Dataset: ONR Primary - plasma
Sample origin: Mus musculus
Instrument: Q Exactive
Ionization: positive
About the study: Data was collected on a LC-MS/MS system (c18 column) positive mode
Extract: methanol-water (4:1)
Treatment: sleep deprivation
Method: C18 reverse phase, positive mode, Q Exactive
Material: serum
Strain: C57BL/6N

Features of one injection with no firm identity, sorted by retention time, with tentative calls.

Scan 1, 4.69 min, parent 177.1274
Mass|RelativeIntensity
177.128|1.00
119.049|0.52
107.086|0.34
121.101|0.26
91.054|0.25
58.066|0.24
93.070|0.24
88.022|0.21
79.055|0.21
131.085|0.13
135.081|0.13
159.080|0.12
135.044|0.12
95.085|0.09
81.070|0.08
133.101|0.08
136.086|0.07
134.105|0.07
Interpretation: Precursor loses C3H6 to 135.081, C2H6O to 131.085. Fragments with one fitting formula: 135.081 C9H11O+, 133.101 C10H13+, 131.085 C10H11+, 121.101 C9H13+, 107.086 C8H11+, 95.085 C7H11+, 93.070 C7H9+, 91.054 C7H7+, 81.070 C6H9+, 79.055 C6H7+. Possible markers: 91.054 (benzyl or tropylium). No formula scored well. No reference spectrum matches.

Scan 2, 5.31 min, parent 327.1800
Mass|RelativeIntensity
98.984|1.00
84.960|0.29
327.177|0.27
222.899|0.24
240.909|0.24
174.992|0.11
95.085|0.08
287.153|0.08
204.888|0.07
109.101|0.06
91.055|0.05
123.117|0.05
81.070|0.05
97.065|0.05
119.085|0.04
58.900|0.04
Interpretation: Fragments with one fitting formula: 109.101 C8H13+, 95.085 C7H11+, 91.055 C7H7+. No formula scored well. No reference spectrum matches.

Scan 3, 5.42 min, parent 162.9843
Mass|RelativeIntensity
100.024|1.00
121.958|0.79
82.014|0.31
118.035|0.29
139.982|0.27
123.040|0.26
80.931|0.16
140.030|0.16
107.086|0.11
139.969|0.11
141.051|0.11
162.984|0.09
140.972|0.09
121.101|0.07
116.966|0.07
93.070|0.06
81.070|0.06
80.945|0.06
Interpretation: No formula scored well. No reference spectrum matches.

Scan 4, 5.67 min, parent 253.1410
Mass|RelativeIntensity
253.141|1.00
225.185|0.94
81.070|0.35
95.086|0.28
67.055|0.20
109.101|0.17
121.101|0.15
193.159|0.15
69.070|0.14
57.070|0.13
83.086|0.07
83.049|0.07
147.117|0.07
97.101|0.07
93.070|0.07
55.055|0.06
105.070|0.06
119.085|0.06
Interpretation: Best ion formula, uncertain: C12H22NaO4+.
Fragment ions: 55.055 C4H7+ loss of C8H15NaO4 | 57.070 C4H9+ loss of C8H13NaO4 | 67.055 C5H7+ loss of C7H15NaO4 | 69.070 C5H9+ loss of C7H13NaO4 | 81.070 C6H9+ loss of C6H13NaO4 | 83.049 C5H7O+ loss of C7H15NaO3 | 83.086 C6H11+ loss of C6H11NaO4 | 93.070 C7H9+ loss of C5H13NaO4 | 95.086 C7H11+ loss of C5H11NaO4 | 97.101 C7H13+ loss of C5H9NaO4 | 105.070 C8H9+ loss of C4H13NaO4 | 109.101 C8H13+ loss of C4H9NaO4 | 119.085 C9H11+ loss of C3H11NaO4 | 121.101 C9H13+ loss of C3H9NaO4 | 147.117 C11H15+ loss of CH7NaO4 | 253.141 C12H22NaO4+ (precursor)

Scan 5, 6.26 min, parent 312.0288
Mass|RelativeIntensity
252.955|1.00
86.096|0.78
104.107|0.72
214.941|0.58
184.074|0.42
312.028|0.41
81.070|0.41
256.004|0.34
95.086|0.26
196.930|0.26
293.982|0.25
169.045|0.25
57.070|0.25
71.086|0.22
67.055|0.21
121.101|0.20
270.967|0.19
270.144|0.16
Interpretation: Precursor loses C3H9N to 252.955. Fragments with one fitting formula: 104.107 C5H14NO+, 95.086 C7H11+, 86.096 C5H12N+, 81.070 C6H9+, 71.086 C5H11+, 67.055 C5H7+, 57.070 C4H9+. Possible markers: 104.107 (choline). No formula scored well. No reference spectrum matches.

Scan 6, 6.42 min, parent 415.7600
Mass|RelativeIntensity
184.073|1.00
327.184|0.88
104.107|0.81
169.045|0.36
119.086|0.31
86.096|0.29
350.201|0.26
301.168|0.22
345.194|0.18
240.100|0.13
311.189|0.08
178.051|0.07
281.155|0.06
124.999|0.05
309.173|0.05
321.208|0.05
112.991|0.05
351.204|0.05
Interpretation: Fragments with one fitting formula: 119.086 C9H11+, 104.107 C5H14NO+, 86.096 C5H12N+. Possible markers: 104.107 (choline). No formula scored well. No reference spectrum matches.

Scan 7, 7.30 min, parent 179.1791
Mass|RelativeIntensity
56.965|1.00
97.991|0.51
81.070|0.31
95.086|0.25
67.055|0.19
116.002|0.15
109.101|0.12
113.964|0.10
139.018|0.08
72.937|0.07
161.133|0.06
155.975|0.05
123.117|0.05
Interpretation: Composition C13H23+; not identified further. Some main peaks are unassigned, so the spectrum may be mixed.

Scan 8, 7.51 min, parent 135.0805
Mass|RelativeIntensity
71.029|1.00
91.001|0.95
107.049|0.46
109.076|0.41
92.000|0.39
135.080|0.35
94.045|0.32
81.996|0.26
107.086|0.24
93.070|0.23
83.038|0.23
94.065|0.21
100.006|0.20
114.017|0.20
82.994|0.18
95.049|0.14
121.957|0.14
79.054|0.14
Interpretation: Composition C9H11O+; not identified further. Some main peaks are unassigned, so the spectrum may be mixed.

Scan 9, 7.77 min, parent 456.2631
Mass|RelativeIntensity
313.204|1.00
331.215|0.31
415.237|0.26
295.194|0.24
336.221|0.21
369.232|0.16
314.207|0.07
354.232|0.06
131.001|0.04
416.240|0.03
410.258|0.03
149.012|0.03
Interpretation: No formula scored well. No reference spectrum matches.

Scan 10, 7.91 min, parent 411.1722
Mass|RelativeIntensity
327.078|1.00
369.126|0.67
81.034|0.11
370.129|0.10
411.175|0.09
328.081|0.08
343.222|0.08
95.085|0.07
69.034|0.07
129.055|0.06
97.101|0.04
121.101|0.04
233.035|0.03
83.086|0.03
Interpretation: Ion C24H28O4P+, likely [M+H]+ of C24H27O4P; structure open.
Ranked candidates for C24H27O4P [M+H]+: Bis(2-isopropylphenyl) phenyl phosphate, CC(C)c1ccccc1OP(=O)(Oc1ccccc1)Oc1ccccc1C(C)C: 0.18 | something else: 0.82
Fragment ions: 69.034 C4H5O+ | 81.034 C5H5O+ | 95.085 C7H11+ | 327.078 C18H16O4P+ loss of C6H12 | 369.126 C21H22O4P+ loss of C3H6 | 411.175 C24H28O4P+ (precursor)

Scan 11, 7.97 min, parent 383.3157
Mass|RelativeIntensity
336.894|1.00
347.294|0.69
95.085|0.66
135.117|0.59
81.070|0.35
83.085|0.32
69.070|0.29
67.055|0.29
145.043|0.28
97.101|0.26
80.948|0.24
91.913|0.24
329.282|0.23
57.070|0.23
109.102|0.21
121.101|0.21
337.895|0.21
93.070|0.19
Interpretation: Best ion formula, uncertain: C23H43O4+.
Fragment ions: 57.070 C4H9+ | 67.055 C5H7+ | 69.070 C5H9+ | 81.070 C6H9+ | 83.085 C6H11+ | 93.070 C7H9+ | 95.085 C7H11+ | 97.101 C7H13+ | 109.102 C8H13+ | 121.101 C9H13+ | 135.117 C10H15+ | 347.294 C23H39O2+ loss of 2 H2O

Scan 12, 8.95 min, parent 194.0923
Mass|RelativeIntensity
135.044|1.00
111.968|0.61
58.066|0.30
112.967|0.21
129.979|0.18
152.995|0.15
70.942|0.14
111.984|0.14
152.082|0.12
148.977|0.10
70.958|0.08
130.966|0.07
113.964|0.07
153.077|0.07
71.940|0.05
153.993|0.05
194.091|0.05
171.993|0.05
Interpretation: Ion C9H12N3O2+, likely [M+H]+ of C9H11N3O2; structure open.

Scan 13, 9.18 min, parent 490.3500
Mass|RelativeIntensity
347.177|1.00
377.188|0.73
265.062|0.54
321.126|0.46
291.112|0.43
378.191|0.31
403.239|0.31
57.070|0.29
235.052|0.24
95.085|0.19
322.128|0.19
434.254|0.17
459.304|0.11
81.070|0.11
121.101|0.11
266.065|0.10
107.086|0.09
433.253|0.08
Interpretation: Fragments with one fitting formula: 121.101 C9H13+, 107.086 C8H11+, 95.085 C7H11+, 81.070 C6H9+, 57.070 C4H9+. No formula scored well. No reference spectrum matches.

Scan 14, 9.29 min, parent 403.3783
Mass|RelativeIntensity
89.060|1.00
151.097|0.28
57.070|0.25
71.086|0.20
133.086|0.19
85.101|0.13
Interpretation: [M+H]+ of C24H50O4; probably 2-[2-(2-octadecoxyethoxy)ethoxy]ethanol, CCCCCCCCCCCCCCCCCCOCCOCCOCCO or a near isomer. Likely class: Organooxygen compounds.
Ranked candidates for C24H50O4 [M+H]+: 2-[2-(2-octadecoxyethoxy)ethoxy]ethanol, CCCCCCCCCCCCCCCCCCOCCOCCOCCO: 0.71 | something else: 0.29
Fragment ions: 57.070 C4H9+ | 71.086 C5H11+ | 85.101 C6H13+ | 151.097 C6H15O4+

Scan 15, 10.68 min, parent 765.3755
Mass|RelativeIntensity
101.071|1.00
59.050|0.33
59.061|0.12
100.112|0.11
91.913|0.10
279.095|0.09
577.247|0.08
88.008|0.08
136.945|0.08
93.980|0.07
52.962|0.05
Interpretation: Fragments with one fitting formula: 101.071 C4H9N2O+, 100.112 C6H14N+, 59.061 C2H7N2+, 59.050 C3H7O+. No formula scored well. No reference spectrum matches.

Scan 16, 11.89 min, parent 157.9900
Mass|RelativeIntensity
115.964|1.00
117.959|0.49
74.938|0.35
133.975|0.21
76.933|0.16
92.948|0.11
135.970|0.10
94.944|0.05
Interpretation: Likely inorganic or metal-containing ion.
